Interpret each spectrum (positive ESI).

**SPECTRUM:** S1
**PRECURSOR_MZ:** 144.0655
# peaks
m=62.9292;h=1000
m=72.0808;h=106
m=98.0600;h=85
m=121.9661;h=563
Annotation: Composition C6H10NO3+; not identified further. This ion alone may not settle the call. Some main peaks are unassigned, so the spectrum may be mixed. tR 7.2 min.

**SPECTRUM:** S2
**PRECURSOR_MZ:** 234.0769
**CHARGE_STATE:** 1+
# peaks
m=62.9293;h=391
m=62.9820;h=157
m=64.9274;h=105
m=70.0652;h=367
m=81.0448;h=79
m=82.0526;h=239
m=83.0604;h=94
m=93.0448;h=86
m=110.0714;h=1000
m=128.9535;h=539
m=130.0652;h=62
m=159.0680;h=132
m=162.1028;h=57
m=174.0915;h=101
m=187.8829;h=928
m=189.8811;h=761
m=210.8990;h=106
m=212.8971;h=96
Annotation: Composition C7H17NNaO4S+; not identified further. This ion alone may not settle the call. Some main peaks are unassigned, so the spectrum may be mixed. tR 7.2 min.

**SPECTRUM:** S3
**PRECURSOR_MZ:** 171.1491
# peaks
m=55.0546;h=49 C4H7+ (C5H12N2O lost)
m=72.0444;h=129 C3H6NO+ (C6H13N lost)
m=84.0808;h=90 C5H10N+ (C4H9NO lost)
m=108.0807;h=103 C7H10N+ (C2H9NO lost)
m=125.1073;h=1000 C7H13N2+ (C2H6O lost)
m=126.1106;h=85
m=134.0600;h=119
Annotation: Tentative composition C9H19N2O+. This spectrum alone may not be enough to confirm it. (p = 0.74). tR 7.3 min.

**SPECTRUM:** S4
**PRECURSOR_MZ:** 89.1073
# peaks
m=58.0654;h=49 C3H8N+ (CH5N lost)
m=70.0652;h=186
m=72.0808;h=1000 C4H10N+ (NH3 lost)
m=73.0841;h=56
Annotation: Tentatively Putrescine, NCCCCN or a related isomer (C4H12N2, [M+H]+). (p = 0.61). tR 7.5 min.
Possible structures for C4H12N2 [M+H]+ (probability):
Putrescine, NCCCCN (0.45)
something else (0.55)

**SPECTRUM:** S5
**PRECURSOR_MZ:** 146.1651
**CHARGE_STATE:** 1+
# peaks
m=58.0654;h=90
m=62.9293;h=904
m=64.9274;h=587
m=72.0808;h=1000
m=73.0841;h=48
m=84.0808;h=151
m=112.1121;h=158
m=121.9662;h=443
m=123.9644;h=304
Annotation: Tentatively spermidine, NCCCCNCCCN or a related isomer (C7H19N3, [M+H]+). Some main peaks are unassigned, so the spectrum may be mixed. tR 7.4 min.

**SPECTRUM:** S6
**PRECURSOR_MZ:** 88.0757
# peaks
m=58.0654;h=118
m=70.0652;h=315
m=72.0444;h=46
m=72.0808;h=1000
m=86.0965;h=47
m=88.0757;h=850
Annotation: Composition C4H10NO+; not identified further. Possibly formed in the source. tR 7.1 min.

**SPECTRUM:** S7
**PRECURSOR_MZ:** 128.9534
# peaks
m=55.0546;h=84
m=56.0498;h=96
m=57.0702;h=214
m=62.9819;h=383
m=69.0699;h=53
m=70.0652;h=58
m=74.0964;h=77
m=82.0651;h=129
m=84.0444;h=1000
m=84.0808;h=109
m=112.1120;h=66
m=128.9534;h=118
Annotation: No annotation. tR 7.6 min.

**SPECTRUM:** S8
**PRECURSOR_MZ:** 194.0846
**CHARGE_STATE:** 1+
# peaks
m=56.0498;h=159 C3H6N+ (C4H10O3S lost)
m=58.0654;h=60 C3H8N+ (C4H8O3S lost)
m=59.0494;h=239 C3H7O+ (C4H9NO2S lost)
m=70.0652;h=383 C4H8N+ (C3H8O3S lost)
m=71.0730;h=430
m=72.0808;h=1000 C4H10N+ (C3H6O3S lost)
m=73.0841;h=50
m=84.0808;h=77 C5H10N+ (C2H6O3S lost)
m=86.0965;h=40 C5H12N+ (C2H4O3S lost)
m=91.0542;h=101 C7H7+ (H9NO3S lost)
m=107.0491;h=135 C7H7O+ (H9NO2S lost)
m=123.0110;h=167 C3H7O3S+ (C4H9N lost)
m=135.0440;h=217
m=147.0803;h=46
Annotation: Tentative composition C7H16NO3S+. (p = 0.85). tR 7.7 min.

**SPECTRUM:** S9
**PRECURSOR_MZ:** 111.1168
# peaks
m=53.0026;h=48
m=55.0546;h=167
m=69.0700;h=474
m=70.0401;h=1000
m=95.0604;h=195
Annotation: Composition C8H15+; not identified further. Some main peaks are unassigned, so the spectrum may be mixed. tR 7.1 min.

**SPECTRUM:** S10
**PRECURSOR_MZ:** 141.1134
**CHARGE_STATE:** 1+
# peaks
m=54.0342;h=51 C3H4N+ (C3H9N3 lost)
m=56.9651;h=473
m=58.0655;h=367 C3H8N+ (C3H5N3 lost)
m=59.0607;h=47 C2H7N2+ (C4H6N2 lost)
m=60.9580;h=52
m=71.0605;h=136 C3H7N2+ (C3H6N2 lost)
m=72.0809;h=110 C4H10N+ (C2H3N3 lost)
m=81.0448;h=839 C4H5N2+ (C2H8N2 lost)
m=82.0482;h=46
m=83.0604;h=43 C4H7N2+ (C2H6N2 lost)
m=84.0809;h=52 C5H10N+ (CH3N3 lost)
m=85.0761;h=965 C4H9N2+ (C2H4N2 lost)
m=98.0713;h=195 C4H8N3+ (C2H5N lost)
m=112.0870;h=1000 C5H10N3+ (CH3N lost)
m=113.0904;h=56
m=122.0713;h=52
m=125.1075;h=72
m=141.1135;h=357 C6H13N4+ (precursor)
Annotation: Likely Methenamine, C1N2CN3CN1CN(C2)C3 (C6H12N4, [M+H]+). Class: Diazinanes. (p = 0.83). tR 7.8 min.
Possible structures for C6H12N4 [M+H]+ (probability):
Methenamine, C1N2CN3CN1CN(C2)C3 (0.83)
something else (0.17)

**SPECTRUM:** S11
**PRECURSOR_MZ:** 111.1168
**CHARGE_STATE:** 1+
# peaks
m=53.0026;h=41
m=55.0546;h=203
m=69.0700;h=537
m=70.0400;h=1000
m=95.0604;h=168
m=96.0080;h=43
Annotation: Composition C8H15+; not identified further. Some main peaks are unassigned, so the spectrum may be mixed. tR 7.6 min.

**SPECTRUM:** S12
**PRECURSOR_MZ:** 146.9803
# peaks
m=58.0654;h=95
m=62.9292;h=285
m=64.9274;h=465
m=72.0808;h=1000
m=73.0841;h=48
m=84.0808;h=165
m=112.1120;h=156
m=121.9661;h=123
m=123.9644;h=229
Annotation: Not annotated. tR 7.6 min.

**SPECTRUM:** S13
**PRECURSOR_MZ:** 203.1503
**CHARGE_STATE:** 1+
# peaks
m=55.0546;h=403 C4H7+ (C4H12N4O2 lost)
m=62.0603;h=72 C2H8NO+ (C6H11N3O lost)
m=62.9819;h=161
m=70.0652;h=233 C4H8N+ (C4H11N3O2 lost)
m=72.0444;h=252 C3H6NO+ (C5H13N3O lost)
m=83.0855;h=158 C6H11+ (C2H8N4O2 lost)
m=84.0444;h=63 C4H6NO+ (C4H13N3O lost)
m=84.0808;h=155 C5H10N+ (C3H9N3O2 lost)
m=88.0757;h=170 C4H10NO+ (C4H9N3O lost)
m=98.0964;h=95 C6H12N+ (C2H7N3O2 lost)
m=100.1120;h=68 C6H14N+ (C2H5N3O2 lost)
m=102.0913;h=157 C5H12NO+ (C3H7N3O lost)
m=112.1119;h=79 C7H14N+ (CH5N3O2 lost)
m=116.0706;h=1000 C5H10NO2+ (C3H9N3 lost)
m=126.0915;h=63 C7H12NO+ (CH7N3O lost)
m=128.9535;h=727
m=136.9498;h=81
m=143.1179;h=89 C7H15N2O+ (CH4N2O lost)
Annotation: Tentative composition C8H19N4O2+. (p = 0.66). tR 7.2 min.

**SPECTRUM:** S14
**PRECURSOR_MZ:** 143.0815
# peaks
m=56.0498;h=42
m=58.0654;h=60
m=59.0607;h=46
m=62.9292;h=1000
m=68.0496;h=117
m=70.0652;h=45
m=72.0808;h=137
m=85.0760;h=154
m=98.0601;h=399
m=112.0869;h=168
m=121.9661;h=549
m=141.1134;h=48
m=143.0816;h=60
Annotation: Ion C6H11N2O2+, likely [M+H]+ of C6H10N2O2; structure open. Some main peaks are unassigned, so the spectrum may be mixed. tR 7.3 min.

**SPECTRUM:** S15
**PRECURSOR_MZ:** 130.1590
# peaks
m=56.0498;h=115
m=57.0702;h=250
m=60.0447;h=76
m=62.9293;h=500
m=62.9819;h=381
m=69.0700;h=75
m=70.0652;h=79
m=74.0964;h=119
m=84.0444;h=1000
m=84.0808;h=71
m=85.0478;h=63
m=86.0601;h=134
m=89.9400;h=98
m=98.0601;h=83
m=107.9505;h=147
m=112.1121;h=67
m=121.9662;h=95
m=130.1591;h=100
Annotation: Tentative composition C8H20N+. Some main peaks are unassigned, so the spectrum may be mixed. tR 7.5 min.

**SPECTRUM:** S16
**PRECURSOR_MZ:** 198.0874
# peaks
m=53.0026;h=51 C3HO+ (C5H11N3O2 lost)
m=55.0546;h=202 C4H7+ (C4H5N3O3 lost)
m=69.0700;h=1000 C5H9+ (C3H3N3O3 lost)
m=83.0604;h=76 C4H7N2+ (piece *Cc1cnc[nH]1)
m=83.0855;h=46 C6H11+ (C2HN3O3 lost)
m=93.0448;h=65 C5H5N2+ (C3H7NO3 lost)
m=95.0604;h=59 C5H7N2+ (C3H5NO3 lost)
m=110.0713;h=752 C5H8N3+ histidine immonium
m=120.0557;h=138 C6H6N3+ (C2H6O3 lost)
Annotation: Likely N-Acetylhistidine, CC(=O)NC(Cc1cnc[nH]1)C(=O)O (C8H11N3O3, [M+H]+). Class: Carboxylic acids and derivatives. (p = 0.89). tR 7.8 min.
Possible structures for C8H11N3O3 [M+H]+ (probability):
N-Acetylhistidine, CC(=O)NC(Cc1cnc[nH]1)C(=O)O (0.89)
methyl (2S)-2-formamido-3-(1H-imidazol-5-yl)propanoate, COC(=O)C(Cc1cnc[nH]1)NC=O (0.06)
something else (0.05)

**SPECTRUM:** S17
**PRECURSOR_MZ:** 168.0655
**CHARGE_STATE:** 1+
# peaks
m=53.0390;h=85 C4H5+ (C4H5NO3 lost)
m=57.0338;h=73 C3H5O+ (C5H5NO2 lost)
m=62.9819;h=108
m=65.0388;h=59 C5H5+ (C3H5NO3 lost)
m=67.0544;h=335 C5H7+ (C3H3NO3 lost)
m=83.0604;h=97
m=94.0652;h=980 C6H8N+ (C2H2O3 lost)
m=95.0685;h=64
m=106.0652;h=223 C7H8N+ (CH2O3 lost)
m=110.0601;h=108 C6H8NO+ (C2H2O2 lost)
m=122.0601;h=460 C7H8NO+ (CH2O2 lost)
m=124.0870;h=655
m=125.0903;h=103
m=128.9535;h=338
m=134.0600;h=138
m=150.0550;h=1000 C8H8NO2+ (H2O lost)
m=151.0583;h=102
m=168.0655;h=181 C8H10NO3+ (precursor)
Annotation: Tentatively Pyridoxal, Cc1ncc(CO)c(C=O)c1O or a related isomer (C8H9NO3, [M+H]+). (p = 0.60). tR 7.5 min.
Possible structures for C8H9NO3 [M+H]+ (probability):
Pyridoxal, Cc1ncc(CO)c(C=O)c1O (0.26)
something else (0.74)

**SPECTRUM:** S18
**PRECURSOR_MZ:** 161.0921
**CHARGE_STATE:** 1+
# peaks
m=56.0499;h=503 C3H6N+ (C3H7NO3 lost)
m=70.0652;h=731 C4H8N+ (C2H5NO3 lost)
m=72.0444;h=795 C3H6NO+ (C3H7NO2 lost)
m=72.0808;h=918 C4H10N+ (C2H3NO3 lost)
m=74.0600;h=809 C3H8NO+ (C3H5NO2 lost)
m=84.0809;h=230 C5H10N+ (CH3NO3 lost)
m=85.0284;h=345 C4H5O2+ (C2H8N2O lost)
m=86.0601;h=267 C4H8NO+ (C2H5NO2 lost)
m=88.0756;h=380 C4H10NO+ (C2H3NO2 lost)
m=90.0550;h=304 C3H8NO2+ (C3H5NO lost)
m=97.0284;h=421 C5H5O2+ (CH8N2O lost)
m=98.0600;h=506 C5H8NO+ (CH5NO2 lost)
m=100.0758;h=237 C5H10NO+ (CH3NO2 lost)
m=105.0336;h=214
m=105.0699;h=225
m=114.0914;h=313
m=136.9498;h=1000
m=143.0942;h=220
Annotation: Tentative composition C6H13N2O3+. (p = 0.69). tR 7.6 min.

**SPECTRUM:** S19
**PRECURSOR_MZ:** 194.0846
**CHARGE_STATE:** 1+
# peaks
m=56.0498;h=190 C3H6N+ (C4H10O3S lost)
m=58.0654;h=52 C3H8N+ (C4H8O3S lost)
m=59.0494;h=360 C3H7O+ (C4H9NO2S lost)
m=70.0652;h=189 C4H8N+ (C3H8O3S lost)
m=71.0730;h=449
m=72.0808;h=1000 C4H10N+ (C3H6O3S lost)
m=73.0841;h=48
m=84.0808;h=74 C5H10N+ (C2H6O3S lost)
m=91.0543;h=148 C7H7+ (H9NO3S lost)
m=98.0965;h=127 C6H12N+ (CH4O3S lost)
m=107.0492;h=78 C7H7O+ (H9NO2S lost)
m=123.0111;h=160 C3H7O3S+ (C4H9N lost)
m=129.0699;h=42
m=135.0440;h=152
m=147.0806;h=63
Annotation: Tentative composition C7H16NO3S+. (p = 0.85). tR 7.1 min.

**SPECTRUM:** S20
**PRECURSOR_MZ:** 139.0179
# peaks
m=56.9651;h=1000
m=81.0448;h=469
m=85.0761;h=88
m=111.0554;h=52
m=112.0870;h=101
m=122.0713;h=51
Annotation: No confident match or formula. tR 7.6 min.

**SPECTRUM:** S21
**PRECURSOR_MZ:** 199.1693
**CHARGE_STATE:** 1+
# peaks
m=53.0026;h=60 C3HO+ (C9H22O lost)
m=55.0546;h=214 C4H7+ (C8H16O2 lost)
m=57.0702;h=41 C4H9+ (C8H14O2 lost)
m=69.0700;h=1000 C5H9+ (C7H14O2 lost)
m=70.0733;h=62
m=83.0604;h=68
m=83.0856;h=46 C6H11+ (C6H12O2 lost)
m=93.0448;h=54
m=95.0604;h=58
m=110.0713;h=632
m=111.0746;h=48
m=120.0557;h=115
Annotation: Tentative composition C12H23O2+. A better scan would help confirm this. (p = 0.73). tR 7.8 min.
Possible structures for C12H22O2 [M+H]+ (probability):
Citronellyl acetate, CC(=O)OCCC(C)CCC=C(C)C (0.14)
Citronellyloxyacetaldehyde, CC(C)=CCCC(C)CCOCC=O (0.06)
something else (0.80)

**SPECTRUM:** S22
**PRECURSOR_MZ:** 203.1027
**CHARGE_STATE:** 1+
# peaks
m=58.0654;h=79 C3H8N+ (C5H7NO4 lost)
m=62.9819;h=220
m=68.0496;h=151 C4H6N+ (C4H9NO4 lost)
m=70.0652;h=1000 C4H8N+ (C4H7NO4 lost)
m=83.0604;h=151 C4H7N2+ (C4H8O4 lost)
m=84.0808;h=155 C5H10N+ (C3H5NO4 lost)
m=88.0757;h=144 C4H10NO+ (C4H5NO3 lost)
m=111.0917;h=78 C6H11N2+ (C2H4O4 lost)
m=112.0757;h=205 C6H10NO+ (C2H5NO3 lost)
m=112.1121;h=130 C7H14N+ (CHNO4 lost)
m=113.0709;h=93 C5H9N2O+ (C3H6O3 lost)
m=114.0550;h=209 C5H8NO2+ (C3H7NO2 lost)
m=128.9535;h=952
m=136.9498;h=95
m=139.0866;h=346 C7H11N2O+ (CH2O2 + H2O lost)
m=141.0658;h=122 C6H9N2O2+ (C2H6O2 lost)
m=157.0972;h=84 C7H13N2O2+ (CH2O2 lost)
m=185.0921;h=222 C8H13N2O3+ (H2O lost)
Annotation: Ion C8H15N2O4+, likely [M+H]+ of C8H14N2O4; structure open. (p = 0.82). tR 7.6 min.
Possible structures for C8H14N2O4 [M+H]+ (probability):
1,4-bis(2-hydroxyethyl)piperazine-2,3-dione, O=C1C(=O)N(CCO)CCN1CCO (0.18)
3,6-bis[(1R)-1-hydroxyethyl]piperazine-2,5-dione, CC(O)C1NC(=O)C(C(C)O)NC1=O (0.14)
something else (0.68)

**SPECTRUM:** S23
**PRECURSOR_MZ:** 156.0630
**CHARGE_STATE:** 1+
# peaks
m=55.0546;h=448 C4H7+ (CH4NNaO3 lost)
m=67.0544;h=339 C5H7+ (H4NNaO3 lost)
m=69.0336;h=161 C4H5O+ (CH6NNaO2 lost)
m=69.0700;h=253 C5H9+ (H2NNaO3 lost)
m=70.0652;h=590 C4H8N+ (CH3NaO3 lost)
m=72.0808;h=717 C4H10N+ (CHNaO3 lost)
m=81.0699;h=188
m=82.0652;h=1000 C5H8N+ (H3NaO3 lost)
m=83.0604;h=254
m=84.0809;h=322
m=85.0761;h=376
m=92.0495;h=244
m=95.0605;h=542
m=98.0601;h=163 C5H8NO+ (H3NaO2 lost)
m=98.9842;h=322
m=110.0601;h=668
m=110.0713;h=472
m=112.0758;h=383
Annotation: Tentative composition C5H11NNaO3+. This ion alone may not settle the call. (p = 0.89). tR 7.1 min.

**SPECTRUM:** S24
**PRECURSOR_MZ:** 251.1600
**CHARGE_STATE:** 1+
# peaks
m=56.0498;h=147 C3H6N+ (C7H17NO5 lost)
m=70.0652;h=45 C4H8N+ (C6H15NO5 lost)
m=74.0600;h=289 C3H8NO+ (C7H15NO4 lost)
m=88.0757;h=90 C4H10NO+ (C6H13NO4 lost)
m=118.0862;h=1000 C5H12NO2+ (C5H11NO3 lost)
m=119.0896;h=62
m=136.0617;h=233
Annotation: Tentatively O=C(CN(CCO)CCO)N(CCO)CCO (C10H22N2O5, [M+H]+). (p = 0.52). tR 7.8 min.
Possible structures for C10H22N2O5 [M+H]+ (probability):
O=C(CN(CCO)CCO)N(CCO)CCO (0.52)
OCCN(C=C(CO)N(CO)CCO)CCO (0.11)
something else (0.37)

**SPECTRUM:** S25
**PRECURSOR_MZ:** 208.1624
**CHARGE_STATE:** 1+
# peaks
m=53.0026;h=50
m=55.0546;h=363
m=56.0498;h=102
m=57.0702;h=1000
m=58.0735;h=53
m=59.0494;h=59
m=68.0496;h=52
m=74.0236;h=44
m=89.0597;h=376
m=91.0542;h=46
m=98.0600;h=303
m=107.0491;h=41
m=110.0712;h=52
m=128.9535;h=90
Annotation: Ion C10H23O4+, likely [M+H]+ of C10H22O4; structure open. Class: Organooxygen compounds. What was isolated is the M+1 isotope of that ion. (p = 0.93). tR 7.7 min.

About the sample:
Organism: Escherichia coli
MS platform: Exactive (Thermo Scientific)
Data set: MetaboLights MTBLS464 - GNPS Untargeted Metabolomics To Ascertain Antibiotic Modes of Action
Tags: Escherichia coli
Repository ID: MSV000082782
